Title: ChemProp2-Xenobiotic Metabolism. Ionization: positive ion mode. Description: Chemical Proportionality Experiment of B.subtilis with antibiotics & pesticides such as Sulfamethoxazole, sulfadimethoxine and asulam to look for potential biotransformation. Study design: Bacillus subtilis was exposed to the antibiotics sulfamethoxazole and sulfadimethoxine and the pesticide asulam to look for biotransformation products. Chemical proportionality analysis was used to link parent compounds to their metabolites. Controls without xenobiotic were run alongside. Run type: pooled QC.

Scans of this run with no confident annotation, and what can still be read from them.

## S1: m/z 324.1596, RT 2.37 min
58.0659 | 81 "C3H8N+"; 74.0971 | 7 "C4H12N+"; 202.0770 | 11; 207.0817 | 5 "C15H11O+"; 215.0856 | 7 "C17H11+"; 217.1011 | 28 "C17H13+"; 220.8745 | 5; 220.8995 | 5; 233.0959 | 6 "C17H13O+ (C3H9NO2 lost)"; 245.0965 | 100 "C18H13O+ (C2H9NO2 lost)"; 261.0917 | 13 "C18H13O2+ (C2H9NO lost)"; 288.1375 | 8; 306.1489 | 52 "C20H20NO2+ (H2O lost)"; 324.1586 | 12 "C20H22NO3+ (precursor)"
Call: Ion C20H22NO3+, likely [M+H]+ of C20H21NO3; structure open. A better scan would help confirm this. Estimated probability 0.71.
Candidates for C20H21NO3 [M+H]+, with the chance of each: CN(C)CCC=C1c2ccccc2COc2ccc(C(=O)O)cc21 36%; other 64%

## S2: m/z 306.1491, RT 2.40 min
58.0659 | 100 "C3H8N+"; 84.0814 | 6 "C5H10N+"; 191.0861 | 4; 193.0653 | 4 "C14H9O+"; 195.0809 | 5 "C14H11O+"; 202.0783 | 4; 215.0859 | 6 "C17H11+ (C3H9NO2 lost)"; 217.1015 | 13 "C17H13+ (C3H7NO2 lost)"; 219.9144 | 2; 245.0961 | 4; 288.1391 | 4; 306.1491 | 28 "C20H20NO2+ (precursor)"
Call: Best ion formula, uncertain: C20H20NO2+. Estimated probability 0.57.

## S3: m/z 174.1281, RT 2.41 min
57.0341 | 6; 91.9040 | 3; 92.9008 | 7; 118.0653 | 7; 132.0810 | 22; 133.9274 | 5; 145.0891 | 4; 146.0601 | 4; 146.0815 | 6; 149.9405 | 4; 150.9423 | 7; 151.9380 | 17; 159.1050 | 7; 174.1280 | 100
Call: [M+H]+ of C12H15N, probably 2,2,4-Trimethyl-1,2-dihydroquinoline, CC1=CC(C)(C)Nc2ccccc21.

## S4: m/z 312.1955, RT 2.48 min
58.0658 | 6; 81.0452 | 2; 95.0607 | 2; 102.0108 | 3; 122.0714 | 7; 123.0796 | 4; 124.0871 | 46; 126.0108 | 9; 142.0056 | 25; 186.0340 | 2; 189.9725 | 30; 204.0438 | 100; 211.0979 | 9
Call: Best ion formula, uncertain: C20H26NO2+. Much of the strong signal is not assigned to this ion.

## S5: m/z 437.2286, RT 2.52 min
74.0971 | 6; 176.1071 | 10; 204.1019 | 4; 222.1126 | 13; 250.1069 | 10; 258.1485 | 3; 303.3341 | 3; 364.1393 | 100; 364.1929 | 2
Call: Formula candidates: C22H33N2O7+ (score 0.59, explains 61%). Under C22H33N2O7+: fragment formulas: 364.1393 C18H22NO7+, 222.1126 C12H16NO3+, 176.1071 C11H14NO+, 74.0971 C4H12N+.

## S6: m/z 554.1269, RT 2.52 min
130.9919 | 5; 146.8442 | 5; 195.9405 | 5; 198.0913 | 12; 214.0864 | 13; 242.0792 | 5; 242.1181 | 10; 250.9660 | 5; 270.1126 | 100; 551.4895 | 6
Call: Formula candidates: C20H29NO15P+ (score 0.28, explains 79%).

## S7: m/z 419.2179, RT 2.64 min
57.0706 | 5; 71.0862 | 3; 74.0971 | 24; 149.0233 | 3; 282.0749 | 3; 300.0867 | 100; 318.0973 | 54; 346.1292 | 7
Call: Formula candidates: C22H31N2O6+ (score 0.11, explains 33%).

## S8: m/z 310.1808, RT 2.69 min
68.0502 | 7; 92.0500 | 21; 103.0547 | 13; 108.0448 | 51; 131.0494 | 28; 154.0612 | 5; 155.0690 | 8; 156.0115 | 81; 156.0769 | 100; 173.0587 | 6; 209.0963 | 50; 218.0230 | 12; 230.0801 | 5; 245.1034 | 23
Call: Best ion formula, uncertain: C20H24NO2+. This ion alone may not settle the call. Much of the strong signal is not assigned to this ion.

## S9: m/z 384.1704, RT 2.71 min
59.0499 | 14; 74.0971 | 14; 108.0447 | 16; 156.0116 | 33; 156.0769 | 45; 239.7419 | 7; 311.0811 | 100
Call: Formula candidates: C16H26N5O4S+ (score 0.26, explains 73%). By mass alone: 156.0769 C6H10N3O2+, 108.0447 C6H6NO+.

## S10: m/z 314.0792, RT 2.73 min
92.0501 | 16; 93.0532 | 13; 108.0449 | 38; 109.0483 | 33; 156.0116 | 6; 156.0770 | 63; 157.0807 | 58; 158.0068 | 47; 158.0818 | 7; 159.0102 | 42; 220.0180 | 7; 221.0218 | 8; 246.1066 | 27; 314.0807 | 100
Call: By mass alone: 156.0770 C6H10N3O2+, 108.0449 C6H6NO+, 92.0501 C6H6N+.

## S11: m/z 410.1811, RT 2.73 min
178.0865 | 56 "C10H12NO2+"; 204.1019 | 49 "C12H14NO2+"; 228.1019 | 37 "C14H14NO2+"; 237.1359 | 23 "C13H19NO3+•"; 256.0972 | 33; 272.0915 | 31; 300.0868 | 66; 304.1181 | 33 "C16H18NO5+"; 318.1342 | 24 "C17H20NO5+ (C3H8O3 lost)"; 332.1125 | 24; 346.1274 | 22; 350.1599 | 100 "C18H24NO6+ (C2H4O2 lost)"; 378.1545 | 18 "C19H24NO7+ (CH4O lost)"; 382.1865 | 33 "C19H28NO7+ (CO lost)"
Call: Ion C20H28NO8+, likely [M+H]+ of C20H27NO8; structure open. Estimated probability 0.84.

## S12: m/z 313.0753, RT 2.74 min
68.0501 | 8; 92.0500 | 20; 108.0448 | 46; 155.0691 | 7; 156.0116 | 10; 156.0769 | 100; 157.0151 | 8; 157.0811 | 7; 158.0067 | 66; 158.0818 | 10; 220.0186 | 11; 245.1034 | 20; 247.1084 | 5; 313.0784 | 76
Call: Formula candidates: C15H13N4O2S+ (score 0.56, explains 75%). The first would be C15H12N4O2S as [M+H]+. Under C15H13N4O2S+: main product ions: 220.0186 C9H6N3O2S+, 156.0116 C6H6NO2S+, 108.0448 C6H6NO+, 92.0500 C6H6N+, 68.0501 C4H6N+.

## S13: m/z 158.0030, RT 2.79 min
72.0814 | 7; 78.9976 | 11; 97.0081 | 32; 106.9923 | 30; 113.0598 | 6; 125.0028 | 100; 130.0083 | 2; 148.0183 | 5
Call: No annotation.

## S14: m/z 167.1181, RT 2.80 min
68.0502 | 4; 70.0659 | 13 "C4H8N+ (C5H7NO lost)"; 84.0814 | 6 "C5H10N+ (C4H5NO lost)"; 84.9603 | 86; 102.9706 | 14; 107.0858 | 4 "C8H11+ (CH4N2O lost)"; 120.9812 | 4; 121.1016 | 3; 125.0713 | 3; 125.9861 | 3; 139.0867 | 9 "C7H11N2O+ (C2H4 lost)"; 139.1231 | 100 "C8H15N2+ (CO lost)"; 143.9974 | 4; 167.1184 | 46 "C9H15N2O+ (precursor)"
Call: Best ion formula, uncertain: C9H15N2O+. Estimated probability 0.77.

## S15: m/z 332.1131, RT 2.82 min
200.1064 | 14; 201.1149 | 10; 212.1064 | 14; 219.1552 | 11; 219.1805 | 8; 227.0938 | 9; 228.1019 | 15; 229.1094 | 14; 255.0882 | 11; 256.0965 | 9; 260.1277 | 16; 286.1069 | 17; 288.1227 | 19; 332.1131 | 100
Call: Ion formula C17H18NO6+; adduct and structure open.

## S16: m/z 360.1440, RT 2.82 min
74.0969 | 10 "C4H12N+"; 200.8850 | 6; 214.0861 | 6 "C13H12NO2+"; 226.0867 | 11 "C14H12NO2+"; 227.0938 | 18 "C14H13NO2+•"; 246.1121 | 17 "C14H16NO3+"; 254.0810 | 21 "C15H12NO3+"; 255.0891 | 24 "C15H13NO3+•"; 272.0907 | 8; 284.1282 | 6 "C17H18NO3+ (C2H4O3 lost)"; 286.1079 | 52 "C16H16NO4+ (C3H6O2 lost)"; 314.1035 | 10 "C17H16NO5+ (C2H6O lost)"; 332.1142 | 18 "C17H18NO6+ (C2H4 lost)"; 360.1443 | 100 "C19H22NO6+ (precursor)"
Call: Best ion formula, uncertain: C19H22NO6+. Estimated probability 0.70.
Candidates for C19H21NO6 [M+H]+, with the chance of each: CCOC(=O)C1=C2c3cc(OC)c(OC)cc3CC(C)(C)N2C(=O)C1=O 34%; other 66%

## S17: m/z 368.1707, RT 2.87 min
162.0910 | 19 "C10H12NO+"; 178.0866 | 14 "C10H12NO2+"; 194.1175 | 17 "C11H16NO2+"; 222.1120 | 35 "C12H16NO3+"; 231.0886 | 8; 258.0757 | 11; 262.1062 | 8; 276.0857 | 6; 290.1030 | 100 "C15H16NO5+ (C3H10O2 lost)"; 303.3133 | 8; 304.1182 | 35 "C16H18NO5+ (C2H8O2 lost)"; 322.1293 | 66 "C16H20NO6+ (C2H6O lost)"; 336.1445 | 67 "C17H22NO6+ (CH4O lost)"; 368.1704 | 10 "C18H26NO7+ (precursor)"
Call: Ion C18H26NO7+, likely [M+H]+ of C18H25NO7; structure open. Estimated probability 0.77.

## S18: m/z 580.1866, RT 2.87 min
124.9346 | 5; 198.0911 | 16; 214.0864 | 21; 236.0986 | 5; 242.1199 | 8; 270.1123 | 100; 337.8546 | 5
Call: Unassigned.

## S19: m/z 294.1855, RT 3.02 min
58.0659 | 100 "C3H8N+"; 74.0970 | 23 "C4H12N+"; 84.0813 | 41 "C5H10N+"; 91.0546 | 2; 105.0703 | 3; 107.0492 | 3; 117.0701 | 3; 121.0653 | 2; 133.0641 | 2; 216.0937 | 8; 231.1179 | 8 "C18H15+ (C2H9NO lost)"; 249.1272 | 13 "C18H17O+ (C2H7N lost)"; 276.1750 | 58 "C20H22N+ (H2O lost)"; 294.1853 | 13 "C20H24NO+ (precursor)"
Call: [M+H]+ of C20H23NO; best candidate, uncertain: E-10-Hydroxyamitriptyline, CN(C)CCC=C1c2ccccc2CC(O)c2ccccc21. Likely class: Dibenzocycloheptenes. Estimated probability 0.68.
Candidates for C20H23NO [M+H]+, with the chance of each: E-10-Hydroxyamitriptyline, CN(C)CCC=C1c2ccccc2CC(O)c2ccccc21 68%; CN(C)CCCC1(O)c2ccccc2C=Cc2ccccc21 7%; other 25%

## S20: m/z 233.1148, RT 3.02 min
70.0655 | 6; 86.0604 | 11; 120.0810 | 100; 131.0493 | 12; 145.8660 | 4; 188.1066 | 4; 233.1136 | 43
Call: By mass alone: 86.0604 C4H8NO+, 70.0655 C4H8N+.

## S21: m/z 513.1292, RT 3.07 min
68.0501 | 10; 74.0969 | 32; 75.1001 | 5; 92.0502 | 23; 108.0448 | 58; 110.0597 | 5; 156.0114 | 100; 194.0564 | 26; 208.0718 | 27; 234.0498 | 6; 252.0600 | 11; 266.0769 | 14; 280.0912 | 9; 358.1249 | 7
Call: By mass alone: 108.0448 C6H6NO+, 74.0969 C4H12N+, 68.0501 C4H6N+.

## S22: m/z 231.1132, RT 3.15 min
68.0503 | 5 "C4H6N+"; 86.0604 | 8 "C4H8NO+"; 91.0549 | 45 "C7H7+"; 107.0495 | 4 "C7H7O+"; 113.0713 | 100 "C5H9N2O+"; 114.0550 | 13 "C5H8NO2+"; 118.0652 | 6 "C8H8N+"; 120.0813 | 5 "C8H10N+"; 125.0717 | 8 "C6H9N2O+"; 173.0589 | 5; 186.0920 | 5 "C12H12NO+ (CH3NO lost)"; 203.1176 | 45 "C12H15N2O+ (CO lost)"; 207.9829 | 4; 231.1128 | 21 "C13H15N2O2+ (precursor)"
Call: Ion C13H15N2O2+, likely [M+H]+ of C13H14N2O2; structure open. Estimated probability 0.71.

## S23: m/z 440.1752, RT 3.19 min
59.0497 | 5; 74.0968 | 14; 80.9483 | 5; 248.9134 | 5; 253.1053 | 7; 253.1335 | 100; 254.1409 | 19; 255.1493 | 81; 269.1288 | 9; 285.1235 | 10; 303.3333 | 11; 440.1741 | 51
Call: By mass alone: 74.0968 C4H12N+.

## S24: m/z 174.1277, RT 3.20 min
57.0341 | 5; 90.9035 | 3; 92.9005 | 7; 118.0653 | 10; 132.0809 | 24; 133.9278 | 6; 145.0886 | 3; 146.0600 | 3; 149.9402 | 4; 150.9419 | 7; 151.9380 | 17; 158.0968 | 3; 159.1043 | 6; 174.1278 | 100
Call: [M+H]+ of C12H15N, probably 2,2,4-Trimethyl-1,2-dihydroquinoline, CC1=CC(C)(C)Nc2ccccc21.

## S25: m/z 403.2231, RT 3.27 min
74.0971 | 81 "C4H12N+"; 147.1858 | 3; 183.1625 | 5; 185.1590 | 3; 284.0917 | 100; 302.1024 | 38 "C16H16NO5+"; 330.1336 | 5 "C18H20NO5+ (C4H11N lost)"
Call: Best ion formula, uncertain: C22H31N2O5+. Estimated probability 0.59.

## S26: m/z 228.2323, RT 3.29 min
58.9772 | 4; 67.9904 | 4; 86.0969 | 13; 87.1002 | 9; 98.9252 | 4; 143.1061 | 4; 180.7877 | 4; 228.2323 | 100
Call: Ion C14H30NO+, likely [M+H]+ of C14H29NO; structure open.

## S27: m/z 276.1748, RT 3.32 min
58.0658 | 43 "C3H8N+"; 84.0813 | 28 "C5H10N+"; 115.0544 | 6 "C9H7+"; 117.0701 | 3 "C9H9+"; 153.0699 | 5 "C12H9+"; 191.0855 | 21 "C15H11+ (C5H11N lost)"; 203.0850 | 4; 205.1010 | 25 "C16H13+ (C4H9N lost)"; 215.0855 | 13; 216.0935 | 55 "C17H12+•"; 229.1013 | 6; 231.1169 | 59 "C18H15+ (C2H7N lost)"; 233.1315 | 4; 276.1747 | 100 "C20H22N+ (precursor)"
Call: [M+H]+ of C20H21N; probably cyclobenzaprine, CN(C)CCC=C1c2ccccc2C=Cc2ccccc21 or a near isomer. Estimated probability 0.80.
Candidates for C20H21N [M+H]+, with the chance of each: cyclobenzaprine, CN(C)CCC=C1c2ccccc2C=Cc2ccccc21 43%; other 57%

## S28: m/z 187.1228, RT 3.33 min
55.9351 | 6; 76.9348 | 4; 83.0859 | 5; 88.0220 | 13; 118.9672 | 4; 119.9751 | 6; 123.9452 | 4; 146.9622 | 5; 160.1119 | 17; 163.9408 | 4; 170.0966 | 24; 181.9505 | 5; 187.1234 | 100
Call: Best ion formula, uncertain: C12H15N2+.

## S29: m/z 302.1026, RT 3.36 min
92.0360 | 4; 210.0920 | 5 "C14H12NO+ (C2H4O4 lost)"; 266.0807 | 16; 284.0920 | 100 "C16H14NO4+ (H2O lost)"; 302.1018 | 36 "C16H16NO5+ (precursor)"
Call: Ion C16H16NO5+, likely [M+H]+ of C16H15NO5; structure open. Estimated probability 0.87.
